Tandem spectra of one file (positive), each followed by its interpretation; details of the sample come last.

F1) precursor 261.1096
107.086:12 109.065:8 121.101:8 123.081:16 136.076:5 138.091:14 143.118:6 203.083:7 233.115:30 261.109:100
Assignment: Ion C13H18NaO4+, likely [M+Na]+ of C13H18O4; structure open. This ion alone may not settle the call. Estimated probability 0.88. RT 6.0 min.
Assigned peaks: 107.086: C8H11+; 109.065: C7H9O+; 123.081: C8H11O+; 233.115: C12H18NaO3+; 261.109: precursor

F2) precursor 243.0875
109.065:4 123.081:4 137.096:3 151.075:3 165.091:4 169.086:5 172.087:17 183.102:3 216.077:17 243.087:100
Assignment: Likely lumichrome, Cc1cc2nc3[nH]c(=O)[nH]c(=O)c3nc2cc1C or a close isomer (C12H10N4O2, [M+H]+). RT 5.3 min.

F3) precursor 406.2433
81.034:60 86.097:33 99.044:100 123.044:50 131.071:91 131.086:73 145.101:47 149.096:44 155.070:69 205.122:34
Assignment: Low-mass fragments fit 155.070 C8H11O3+, 149.096 C10H13O+, 123.044 C7H7O2+, 99.044 C5H7O2+, 86.097 C5H12N+. Often a marker: 86.097 (leucine or isoleucine immonium); isomers are possible. RT 5.3 min.

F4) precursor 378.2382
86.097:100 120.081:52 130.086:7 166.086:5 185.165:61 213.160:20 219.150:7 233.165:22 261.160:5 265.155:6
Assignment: Tentatively Ile-Val-Phe, CCC(C)C(N)C(=O)NC(C(=O)NC(Cc1ccccc1)C(=O)O)C(C)C or a related isomer (C20H31N3O4, [M+H]+). Class: Polypeptides. Estimated probability 0.52. RT 4.8 min.
Possible structures for C20H31N3O4 [M+H]+ (probability): Ile-Val-Phe, CCC(C)C(N)C(=O)NC(C(=O)NC(Cc1ccccc1)C(=O)O)C(C)C, p=0.13; Leu-Val-Phe, CC(C)CC(N)C(=O)NC(C(=O)NC(Cc1ccccc1)C(=O)O)C(C)C, p=0.10; Val-Leu-Phe, CC(C)CC(NC(=O)C(N)C(C)C)C(=O)NC(Cc1ccccc1)C(=O)O, p=0.07; Val-Ile-Phe, CCC(C)C(NC(=O)C(N)C(C)C)C(=O)NC(Cc1ccccc1)C(=O)O, p=0.06; something else, p=0.64
Assigned peaks: 86.097: C5H12N+; 120.081: C8H10N+; 130.086: C6H12NO2+; 166.086: C9H12NO2+; 185.165: C10H21N2O+; 213.160: C11H21N2O2+; 219.150: C13H19N2O+; 233.165: C14H21N2O+; 261.160: C15H21N2O2+; 265.155: C14H21N2O3+

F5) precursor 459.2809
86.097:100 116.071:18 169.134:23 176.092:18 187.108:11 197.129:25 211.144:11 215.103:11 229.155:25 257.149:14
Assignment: Best ion formula, uncertain: C21H39N4O7+. Estimated probability 0.54. RT 4.9 min.
Assigned peaks: 86.097: C5H12N+; 116.071: C5H10NO2+; 169.134: C9H17N2O+; 176.092: C7H14NO4+; 187.108: C8H15N2O3+; 197.129: C10H17N2O2+; 211.144: C11H19N2O2+; 215.103: C9H15N2O4+; 229.155: C11H21N2O3+; 257.149: C12H21N2O4+

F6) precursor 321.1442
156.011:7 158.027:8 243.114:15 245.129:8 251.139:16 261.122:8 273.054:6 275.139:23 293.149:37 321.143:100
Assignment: Best ion formula, uncertain: C16H21N2O5+. May be an in-source fragment. Estimated probability 0.86. RT 5.4 min.
Assigned peaks: 245.129: C14H17N2O2+; 251.139: C13H19N2O3+; 275.139: C15H19N2O3+; 293.149: C15H21N2O4+; 321.143: precursor

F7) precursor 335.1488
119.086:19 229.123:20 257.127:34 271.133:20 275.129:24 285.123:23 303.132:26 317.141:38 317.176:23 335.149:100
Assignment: Ion C18H23O6+, likely [M+H]+ of C18H22O6; structure open. Estimated probability 0.83. RT 5.9 min.
Assigned peaks: 119.086: C9H11+; 229.123: C15H17O2+; 271.133: C17H19O3+; 335.149: precursor

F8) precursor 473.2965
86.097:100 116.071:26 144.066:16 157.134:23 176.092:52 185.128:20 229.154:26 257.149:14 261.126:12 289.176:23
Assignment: Ion C22H41N4O7+, likely [M+H]+ of C22H40N4O7; structure open. This scan alone may not settle the call. Estimated probability 0.92. RT 5.3 min.
Assigned peaks: 86.097: C5H12N+; 116.071: C5H10NO2+; 144.066: C6H10NO3+; 157.134: C8H17N2O+; 176.092: C7H14NO4+; 185.128: C9H17N2O2+; 229.154: C11H21N2O3+; 257.149: C12H21N2O4+; 289.176: C13H25N2O5+

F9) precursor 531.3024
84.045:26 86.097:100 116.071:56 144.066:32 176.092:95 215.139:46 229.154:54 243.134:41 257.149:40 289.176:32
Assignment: Ion C24H43N4O9+, likely [M+H]+ of C24H42N4O9; structure open. Estimated probability 0.71. RT 5.2 min.
Assigned peaks: 84.045: C4H6NO+; 86.097: C5H12N+; 116.071: C5H10NO2+; 144.066: C6H10NO3+; 176.092: C7H14NO4+; 215.139: C10H19N2O3+; 229.154: C11H21N2O3+; 243.134: C11H19N2O4+; 257.149: C12H21N2O4+; 289.176: C13H25N2O5+

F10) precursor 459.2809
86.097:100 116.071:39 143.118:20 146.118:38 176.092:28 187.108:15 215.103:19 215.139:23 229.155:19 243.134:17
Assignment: Best ion formula, uncertain: C21H39N4O7+. Estimated probability 0.55. RT 5.4 min.
Assigned peaks: 86.097: C5H12N+; 116.071: C5H10NO2+; 143.118: C7H15N2O+; 146.118: C7H16NO2+; 176.092: C7H14NO4+; 187.108: C8H15N2O3+; 215.103: C9H15N2O4+; 215.139: C10H19N2O3+; 229.155: C11H21N2O3+; 243.134: C11H19N2O4+

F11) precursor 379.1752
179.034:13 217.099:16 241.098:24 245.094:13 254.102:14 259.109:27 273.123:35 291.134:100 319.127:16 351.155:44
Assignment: Ion C20H27O7+, likely [M+H]+ of C20H26O7; structure open. Much of the strong signal is not assigned to this ion. RT 6.1 min.

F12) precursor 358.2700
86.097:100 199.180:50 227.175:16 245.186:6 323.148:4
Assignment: Ion C18H36N3O4+, likely [M+H]+ of C18H35N3O4; structure open. Estimated probability 0.96. RT 5.0 min.
Possible structures for C18H35N3O4 [M+H]+ (probability): Leu-leu-leu, CC(C)CC(N)C(=O)NC(CC(C)C)C(=O)NC(CC(C)C)C(=O)O, p=0.15; Ile-Ile-Ile, CCC(C)C(N)C(=O)NC(C(=O)NC(C(=O)O)C(C)CC)C(C)CC, p=0.04; something else, p=0.81
Assigned peaks: 86.097: C5H12N+; 199.180: C11H23N2O+; 227.175: C12H23N2O2+; 245.186: C12H25N2O3+

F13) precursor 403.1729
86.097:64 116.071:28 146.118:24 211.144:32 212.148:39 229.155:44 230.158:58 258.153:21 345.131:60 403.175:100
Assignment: Low-mass fragments fit 146.118 C7H16NO2+, 116.071 C5H10NO2+. RT 5.9 min.

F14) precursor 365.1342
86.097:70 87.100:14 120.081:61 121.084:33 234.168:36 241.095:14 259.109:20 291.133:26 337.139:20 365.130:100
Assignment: Neutral losses: CO to 337.139, C2H2O3 to 291.133. Low-mass fragments fit 120.081 C8H10N+. Often a marker: 120.081 (phenylalanine immonium); isomers are possible. RT 4.8 min.

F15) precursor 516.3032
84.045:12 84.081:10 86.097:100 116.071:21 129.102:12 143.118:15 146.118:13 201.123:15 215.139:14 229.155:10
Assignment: Best ion formula, uncertain: C23H42N5O8+. Estimated probability 0.82. RT 4.9 min.
Assigned peaks: 84.045: C4H6NO+; 84.081: C5H10N+; 86.097: C5H12N+; 116.071: C5H10NO2+; 129.102: C6H13N2O+; 143.118: C7H15N2O+; 146.118: C7H16NO2+; 201.123: C9H17N2O3+; 215.139: C10H19N2O3+; 229.155: C11H21N2O3+

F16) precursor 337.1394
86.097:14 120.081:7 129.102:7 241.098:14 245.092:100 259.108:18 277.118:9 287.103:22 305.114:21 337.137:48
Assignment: Best ion formula, uncertain: C16H21N2O6+. Estimated probability 0.82. RT 4.9 min.
Assigned peaks: 86.097: C5H12N+; 120.081: C8H10N+; 129.102: C6H13N2O+; 241.098: C14H13N2O2+; 245.092: C13H13N2O3+; 259.108: C14H15N2O3+; 277.118: C14H17N2O4+; 287.103: C15H15N2O4+; 305.114: C15H17N2O5+; 337.137: precursor

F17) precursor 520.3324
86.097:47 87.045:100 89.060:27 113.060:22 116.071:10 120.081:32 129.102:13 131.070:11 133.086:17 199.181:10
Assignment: Best ion formula, uncertain: C22H50NO12+. Class: Organooxygen compounds. Estimated probability 0.78. RT 4.9 min.
Assigned peaks: 87.045: C4H7O2+; 89.060: C4H9O2+; 113.060: C6H9O2+; 131.070: C6H11O3+

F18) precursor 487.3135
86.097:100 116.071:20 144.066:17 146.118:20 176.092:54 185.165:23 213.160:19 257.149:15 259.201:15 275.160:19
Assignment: Best ion formula, uncertain: C23H43N4O7+. Estimated probability 0.51. RT 5.1 min.
Assigned peaks: 86.097: C5H12N+; 116.071: C5H10NO2+; 144.066: C6H10NO3+; 146.118: C7H16NO2+; 176.092: C7H14NO4+; 185.165: C10H21N2O+; 213.160: C11H21N2O2+; 257.149: C12H21N2O4+; 259.201: C13H27N2O3+; 275.160: C12H23N2O5+

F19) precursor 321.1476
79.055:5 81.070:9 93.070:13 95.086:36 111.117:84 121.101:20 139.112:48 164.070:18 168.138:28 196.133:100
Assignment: Best ion formula, uncertain: C13H25N2O5S+. Class: Carboxylic acids and derivatives. Estimated probability 0.70. RT 5.8 min.
Possible structures for C13H24N2O5S [M+H]+ (probability): CCCCCCC=CC(=O)NCC(=O)NCCS(=O)(=O)O (in silico), p=0.14; something else, p=0.86
Assigned peaks: 79.055: C6H7+; 81.070: C6H9+; 93.070: C7H9+; 95.086: C7H11+; 111.117: C8H15+; 139.112: C9H15O+; 164.070: C9H10NO2+; 168.138: C10H18NO+; 196.133: C11H18NO2+

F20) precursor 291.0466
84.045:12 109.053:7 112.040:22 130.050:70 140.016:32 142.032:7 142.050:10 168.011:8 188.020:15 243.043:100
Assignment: Ion C10H15N2O4S2+, likely [M+H]+ of C10H14N2O4S2; structure open. Class: Carboxylic acids and derivatives. Estimated probability 0.72. RT 5.0 min.
Assigned peaks: 84.045: C4H6NO+; 112.040: C5H6NO2+; 130.050: C5H8NO3+; 140.016: C6H6NOS+; 142.032: C6H8NOS+; 142.050: C6H8NO3+; 168.011: C7H6NO2S+; 188.020: C7H10NOS2+; 243.043: C9H11N2O4S+

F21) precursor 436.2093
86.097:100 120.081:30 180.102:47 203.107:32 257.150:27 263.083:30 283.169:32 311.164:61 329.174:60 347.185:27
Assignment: Likely calcium adduct ion: CaC17H36N2O8+. Estimated probability 0.63. RT 5.9 min.

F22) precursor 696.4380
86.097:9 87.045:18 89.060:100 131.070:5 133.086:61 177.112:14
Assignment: Likely HO-PEG15-OH, OCCOCCOCCOCCOCCOCCOCCOCCOCCOCCOCCOCCOCCOCCOCCO (C30H62O16, [M+NH4]+). Class: Organooxygen compounds. Estimated probability 0.88. RT 4.8 min.
Possible structures for C30H62O16 [M+NH4]+ (probability): HO-PEG15-OH, OCCOCCOCCOCCOCCOCCOCCOCCOCCOCCOCCOCCOCCOCCOCCO, p=0.88; something else, p=0.12
Assigned peaks: 87.045: C4H7O2+; 89.060: C4H9O2+ (piece *CCOCCO); 131.070: C6H11O3+; 177.112: C8H17O4+ (piece *CCOCCOCCOCCO)

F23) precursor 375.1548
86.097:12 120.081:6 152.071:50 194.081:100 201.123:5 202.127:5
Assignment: Ion C19H23N2O6+, likely [M+H]+ of C19H22N2O6; structure open. Estimated probability 0.78. RT 5.3 min.
Possible structures for C19H22N2O6 [M+H]+ (probability): Cc1c(C=O)[nH]c(Cc2[nH]c(C=O)c(C)c2CCC(=O)O)c1CCC(=O)O, p=0.46; Cc1c(Cc2[nH]c(C=O)c(CCC(=O)O)c2C)[nH]c(C=O)c1CCC(=O)O (in silico), p=0.03; something else, p=0.51
Assigned peaks: 86.097: C5H12N+; 120.081: C8H10N+; 152.071: C8H10NO2+; 194.081: C10H12NO3+; 201.123: C9H17N2O3+

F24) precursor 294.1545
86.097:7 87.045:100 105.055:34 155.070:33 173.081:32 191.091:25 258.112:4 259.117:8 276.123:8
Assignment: Tentatively 3R-[3R-(3R-Hydroxybutyryloxy)-butyryloxy)buteric acid, CC(O)CC(=O)OC(C)CC(=O)OC(C)CC(=O)O (C12H20O7, [M+NH4]+). Class: Carboxylic acids and derivatives. Estimated probability 0.69. RT 4.9 min.
Possible structures for C12H20O7 [M+NH4]+ (probability): 3R-[3R-(3R-Hydroxybutyryloxy)-butyryloxy)buteric acid, CC(O)CC(=O)OC(C)CC(=O)OC(C)CC(=O)O, p=0.69; something else, p=0.31
Assigned peaks: 87.045: C4H7O2+; 105.055: C4H9O3+; 155.070: C8H11O3+; 173.081: C8H13O4+; 191.091: C8H15O5+; 259.117: C12H19O6+

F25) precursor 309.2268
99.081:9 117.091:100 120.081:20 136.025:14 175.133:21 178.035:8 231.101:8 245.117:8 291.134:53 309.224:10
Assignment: Low-mass fragments fit 120.081 C8H10N+, 117.091 C6H13O2+, 99.081 C6H11O+. Often a marker: 120.081 (phenylalanine immonium); isomers are possible. RT 5.4 min.

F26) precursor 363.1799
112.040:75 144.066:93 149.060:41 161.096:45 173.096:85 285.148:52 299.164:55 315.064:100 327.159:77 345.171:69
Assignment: Neutral losses: H2O to 345.171, 2 H2O to 327.159, CH2O2 + H2O to 299.164. Low-mass fragments fit 161.096 C11H13O+, 144.066 C6H10NO3+, 112.040 C5H6NO2+. RT 5.4 min.

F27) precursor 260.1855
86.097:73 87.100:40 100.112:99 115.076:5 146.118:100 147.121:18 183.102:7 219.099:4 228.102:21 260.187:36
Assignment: Best ion formula, uncertain: C13H26NO4+. Class: Carboxylic acids and derivatives. Estimated probability 0.79. RT 4.8 min.
Assigned peaks: 86.097: C5H12N+; 100.112: C6H14N+; 115.076: C6H11O2+; 146.118: C7H16NO2+; 183.102: C10H15O3+; 260.187: precursor

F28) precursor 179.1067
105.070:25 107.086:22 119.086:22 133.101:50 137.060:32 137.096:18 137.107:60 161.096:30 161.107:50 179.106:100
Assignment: The ion is C11H15O2+. Estimated probability 1.00. RT 4.9 min.
Possible structures for C11H16O3 [M+H-H2O]+ (probability): Loliolide, CC1(C)CC(O)CC2(C)OC(=O)C=C12, p=0.12; something else, p=0.88
Assigned peaks: 105.070: C8H9+; 107.086: C8H11+; 119.086: C9H11+; 137.060: C8H9O2+; 137.096: C9H13O+; 161.096: C11H13O+; 179.106: precursor

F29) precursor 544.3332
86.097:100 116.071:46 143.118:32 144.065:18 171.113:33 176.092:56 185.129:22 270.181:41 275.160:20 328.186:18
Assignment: Ion C25H46N5O8+, likely [M+H]+ of C25H45N5O8; structure open. This scan alone may not settle the call. Estimated probability 0.76. RT 5.2 min.
Assigned peaks: 86.097: C5H12N+; 116.071: C5H10NO2+; 143.118: C7H15N2O+; 144.065: C6H10NO3+; 171.113: C8H15N2O2+; 176.092: C7H14NO4+; 185.129: C9H17N2O2+; 270.181: C13H24N3O3+; 275.160: C12H23N2O5+; 328.186: C15H26N3O5+

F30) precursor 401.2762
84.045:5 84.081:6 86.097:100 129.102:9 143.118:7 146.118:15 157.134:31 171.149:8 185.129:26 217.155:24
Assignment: Ion C19H37N4O5+, likely [M+H]+ of C19H36N4O5; structure open. Estimated probability 0.82. RT 4.8 min.
Assigned peaks: 84.045: C4H6NO+; 84.081: C5H10N+; 86.097: C5H12N+; 129.102: C6H13N2O+; 143.118: C7H15N2O+; 146.118: C7H16NO2+; 157.134: C8H17N2O+; 171.149: C9H19N2O+; 185.129: C9H17N2O2+; 217.155: C10H21N2O3+

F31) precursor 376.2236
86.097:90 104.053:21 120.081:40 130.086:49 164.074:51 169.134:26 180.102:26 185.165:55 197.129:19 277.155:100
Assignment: Ion C20H30N3O4+, likely [M+H]+ of C20H29N3O4; structure open. This scan alone may not settle the call. Estimated probability 0.88. RT 5.1 min.
Possible structures for C20H29N3O4 [M+H]+ (probability): COC(=O)C(Cc1ccccc1)NC(=O)C(NC(=O)C1CCCN1)C(C)C (in silico), p=0.06; COC(=O)C(Cc1ccccc1)NC(=O)C1CCCN1C(=O)C(N)C(C)C (in silico), p=0.04; something else, p=0.90
Assigned peaks: 86.097: C5H12N+; 120.081: C8H10N+; 130.086: C6H12NO2+; 169.134: C9H17N2O+; 180.102: C10H14NO2+; 185.165: C10H21N2O+; 197.129: C10H17N2O2+; 277.155: C15H21N2O3+

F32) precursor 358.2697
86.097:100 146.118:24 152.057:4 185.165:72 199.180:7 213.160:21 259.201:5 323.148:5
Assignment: Tentatively Leu-Leu-Ile, CCC(C)C(NC(=O)C(CC(C)C)NC(=O)C(N)CC(C)C)C(=O)O or a related isomer (C18H35N3O4, [M+H]+). Class: Polypeptides. Estimated probability 0.51. RT 5.6 min.
Assigned peaks: 86.097: C5H12N+; 146.118: C7H16NO2+; 185.165: C10H21N2O+; 199.180: C11H23N2O+; 213.160: C11H21N2O2+; 259.201: C13H27N2O3+

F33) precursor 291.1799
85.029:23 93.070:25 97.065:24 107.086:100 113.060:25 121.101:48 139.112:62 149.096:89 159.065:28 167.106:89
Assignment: Ion C14H27O6+, likely [M+H]+ of C14H26O6; structure open. Estimated probability 0.88. RT 5.6 min.
Assigned peaks: 85.029: C4H5O2+; 93.070: C7H9+; 97.065: C6H9O+; 107.086: C8H11+; 113.060: C6H9O2+; 139.112: C9H15O+; 149.096: C10H13O+; 159.065: C7H11O4+

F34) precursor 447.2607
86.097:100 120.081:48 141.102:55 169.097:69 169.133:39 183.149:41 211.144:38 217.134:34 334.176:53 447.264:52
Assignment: Low-mass fragments fit 169.133 C9H17N2O+, 169.097 C8H13N2O2+, 141.102 C7H13N2O+, 120.081 C8H10N+. Often a marker: 120.081 (phenylalanine immonium); isomers are possible. RT 4.9 min.

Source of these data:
Source given for the study: environmental samples
MS platform: Q Exactive
Method: DDA acquisition, positive mode
Material: seawater dissolved organic matter
Project: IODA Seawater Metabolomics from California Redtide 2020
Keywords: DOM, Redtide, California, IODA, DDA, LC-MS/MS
